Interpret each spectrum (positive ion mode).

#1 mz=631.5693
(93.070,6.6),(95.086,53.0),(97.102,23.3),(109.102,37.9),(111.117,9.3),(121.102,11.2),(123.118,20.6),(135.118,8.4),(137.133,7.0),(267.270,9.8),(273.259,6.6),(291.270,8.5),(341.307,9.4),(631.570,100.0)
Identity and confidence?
Likely formula C41H76O5 ([M+H-H2O]+, ion C41H75O4+). Likely class: Glycerolipids. Retention time: 19.4 min.
Peak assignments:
93.070 = C7H9+
95.086 = C7H11+
97.102 = C7H13+
109.102 = C8H13+
111.117 = C8H15+
121.102 = C9H13+
123.118 = C9H15+
135.118 = C10H15+
137.133 = C10H17+
267.270 = C18H35O+
273.259 = C20H33+
291.270 = C20H35O+
341.307 = C21H41O3+
631.570 = precursor

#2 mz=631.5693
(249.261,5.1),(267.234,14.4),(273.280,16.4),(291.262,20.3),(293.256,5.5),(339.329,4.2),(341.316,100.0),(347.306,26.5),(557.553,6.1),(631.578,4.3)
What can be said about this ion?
Composition C41H75O4+; not identified further. A better scan would help confirm this. Much of the strong signal is not assigned to this ion. Retention time: 19.4 min.

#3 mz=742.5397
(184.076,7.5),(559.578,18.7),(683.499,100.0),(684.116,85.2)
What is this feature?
Tentative composition C39H78NNaO8P+. A better scan would help confirm this. Retention time: 19.5 min.

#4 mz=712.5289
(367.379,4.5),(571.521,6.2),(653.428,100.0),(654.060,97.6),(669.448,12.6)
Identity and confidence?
Composition C38H76NNaO7P+; not identified further. A better scan would help confirm this. Much of the strong signal is not assigned to this ion. Retention time: 19.5 min.

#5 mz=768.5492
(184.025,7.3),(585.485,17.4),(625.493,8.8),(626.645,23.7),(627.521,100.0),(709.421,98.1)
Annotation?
Tentative composition C43H77NO8P+. The selected precursor is its M+2 isotope peak. Retention time: 19.5 min.

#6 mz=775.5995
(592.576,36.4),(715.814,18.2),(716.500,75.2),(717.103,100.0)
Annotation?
Tentative composition C42H84N2O8P+. A better scan would help confirm this. Much of the strong signal is not assigned to this ion. Retention time: 19.6 min.

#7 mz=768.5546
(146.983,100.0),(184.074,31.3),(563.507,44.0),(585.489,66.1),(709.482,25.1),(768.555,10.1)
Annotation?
Likely formula C41H80NO8P ([M+Na]+, ion C41H80NNaO8P+). Likely class: Glycerophospholipids. Retention time: 19.7 min.
Peak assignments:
146.983 = C2H5NaO4P+
563.507 = C36H67O4+
585.489 = C36H66NaO4+
709.482 = C38H71NaO8P+
768.555 = precursor

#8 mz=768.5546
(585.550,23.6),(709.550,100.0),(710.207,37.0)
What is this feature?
Tentative composition C41H80NNaO8P+. A better scan would help confirm this. Retention time: 19.7 min.

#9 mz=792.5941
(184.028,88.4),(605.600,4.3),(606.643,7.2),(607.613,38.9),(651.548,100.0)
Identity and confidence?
Tentative composition C46H83NO7P+. Retention time: 19.8 min.

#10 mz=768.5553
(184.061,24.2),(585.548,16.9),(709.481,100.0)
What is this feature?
Tentative composition C41H80NNaO8P+. Retention time: 19.8 min.
Peak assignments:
184.061 = C8H10NO4+
585.548 = C36H73O5+
709.481 = C38H71NaO8P+

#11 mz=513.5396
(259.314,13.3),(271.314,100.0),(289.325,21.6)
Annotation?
Likely inorganic or metal-containing ion. A better scan would help confirm this. Retention time: 19.8 min.

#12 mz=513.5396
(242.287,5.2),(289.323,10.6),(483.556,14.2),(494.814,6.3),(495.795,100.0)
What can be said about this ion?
Likely inorganic or metal-containing ion. Retention time: 19.8 min.

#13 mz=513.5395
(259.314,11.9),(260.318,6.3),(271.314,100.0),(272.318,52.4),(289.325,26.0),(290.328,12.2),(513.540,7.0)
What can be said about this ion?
Likely inorganic or metal-containing ion. A better scan would help confirm this. Retention time: 20.0 min.

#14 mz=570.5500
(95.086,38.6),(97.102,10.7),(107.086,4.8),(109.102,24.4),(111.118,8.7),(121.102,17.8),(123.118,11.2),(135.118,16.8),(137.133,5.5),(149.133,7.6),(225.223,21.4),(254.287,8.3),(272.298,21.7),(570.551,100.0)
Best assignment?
Small ions: 149.133 C11H17+, 137.133 C10H17+, 135.118 C10H15+, 123.118 C9H15+, 121.102 C9H13+, 111.118 C8H15+, 109.102 C8H13+, 107.086 C8H11+, 97.102 C7H13+, 95.086 C7H11+. Retention time: 20.0 min.

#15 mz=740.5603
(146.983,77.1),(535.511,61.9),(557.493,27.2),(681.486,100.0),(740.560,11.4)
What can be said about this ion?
Tentatively the lipid PC O-32:1 (C40H80NO7P, [M+Na]+). Retention time: 20.1 min.
Peak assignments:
146.983 = C2H5NaO4P+
557.493 = C35H66NaO3+
681.486 = C37H71NaO7P+
740.560 = precursor

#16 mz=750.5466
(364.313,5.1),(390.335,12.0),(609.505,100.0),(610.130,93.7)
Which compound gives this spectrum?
Tentative composition C43H77NO7P+. Retention time: 20.2 min.

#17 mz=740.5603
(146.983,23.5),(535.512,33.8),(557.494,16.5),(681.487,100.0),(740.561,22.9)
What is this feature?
Tentatively the lipid PC O-32:1 (C40H80NO7P, [M+Na]+). Retention time: 20.3 min.
Peak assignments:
146.983 = C2H5NaO4P+
535.512 = C35H67O3+
557.494 = C35H66NaO3+
681.487 = C37H71NaO7P+
740.561 = precursor

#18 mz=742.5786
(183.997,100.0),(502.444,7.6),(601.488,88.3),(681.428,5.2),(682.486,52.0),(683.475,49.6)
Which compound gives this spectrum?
Tentative composition C42H81NO7P+. A better scan would help confirm this. Much of the strong signal is not assigned to this ion. Retention time: 20.3 min.

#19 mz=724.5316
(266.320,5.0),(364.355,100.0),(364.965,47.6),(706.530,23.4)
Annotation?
Composition C41H75NO7P+; not identified further. A better scan would help confirm this. Retention time: 20.3 min.

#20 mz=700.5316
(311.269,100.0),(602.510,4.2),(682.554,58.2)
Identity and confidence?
Composition C39H75NO7P+; not identified further. A better scan would help confirm this. Much of the strong signal is not assigned to this ion. Retention time: 20.3 min.

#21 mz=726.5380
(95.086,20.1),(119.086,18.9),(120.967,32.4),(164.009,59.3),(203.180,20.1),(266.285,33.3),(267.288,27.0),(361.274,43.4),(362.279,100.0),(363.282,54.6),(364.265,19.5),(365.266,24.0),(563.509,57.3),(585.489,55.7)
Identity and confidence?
Tentative composition C41H75NO7P+. The selected precursor is its M+2 isotope peak. Retention time: 20.4 min.

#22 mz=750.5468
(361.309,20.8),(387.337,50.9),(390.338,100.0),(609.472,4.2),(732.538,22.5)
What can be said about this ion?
Tentative composition C43H77NO7P+. A better scan would help confirm this. Retention time: 20.4 min.
Peak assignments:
390.338 = C25H44NO2+
732.538 = C43H75NO6P+

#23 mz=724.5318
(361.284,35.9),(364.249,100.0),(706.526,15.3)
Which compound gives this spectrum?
Tentative composition C41H75NO7P+. A better scan would help confirm this. Retention time: 20.4 min.

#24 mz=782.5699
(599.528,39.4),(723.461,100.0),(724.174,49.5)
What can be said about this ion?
Tentative composition C42H82NNaO8P+. Much of the strong signal is not assigned to this ion. Retention time: 20.5 min.

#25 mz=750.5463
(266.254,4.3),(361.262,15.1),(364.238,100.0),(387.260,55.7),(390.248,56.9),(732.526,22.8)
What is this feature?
Composition C43H77NO7P+; not identified further. A better scan would help confirm this. Retention time: 20.5 min.

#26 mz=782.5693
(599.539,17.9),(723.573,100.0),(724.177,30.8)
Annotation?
Tentative composition C42H82NNaO8P+. A better scan would help confirm this. Retention time: 20.7 min.
Peak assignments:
599.539 = C38H72NaO3+
723.573 = C41H81NaO6P+

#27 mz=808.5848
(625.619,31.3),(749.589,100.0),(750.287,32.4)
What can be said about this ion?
Composition C44H84NNaO8P+; not identified further. Likely class: Glycerophospholipids. A better scan would help confirm this. Retention time: 20.7 min.
Peak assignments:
625.619 = C43H79NO+•
749.589 = C43H83NaO6P+

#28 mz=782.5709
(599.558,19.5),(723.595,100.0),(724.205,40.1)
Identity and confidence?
Tentative composition C42H82NNaO8P+. A better scan would help confirm this. Retention time: 20.8 min.

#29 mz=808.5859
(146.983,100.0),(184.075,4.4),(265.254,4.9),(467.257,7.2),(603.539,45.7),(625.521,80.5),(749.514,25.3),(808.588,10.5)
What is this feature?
Composition C44H84NNaO8P+; not identified further. Likely class: Glycerophospholipids. Retention time: 20.9 min.
Peak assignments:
146.983 = C2H5NaO4P+
265.254 = C18H33O+
467.257 = C23H41NaO6P+
603.539 = C39H71O4+
749.514 = C41H75NaO8P+
808.588 = precursor

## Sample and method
Sample origin: Homo sapiens
Mass spectrometer: LTQ Orbitrap Velos
Material: cells
Time: 48 h
Strain: HEK293T
Title: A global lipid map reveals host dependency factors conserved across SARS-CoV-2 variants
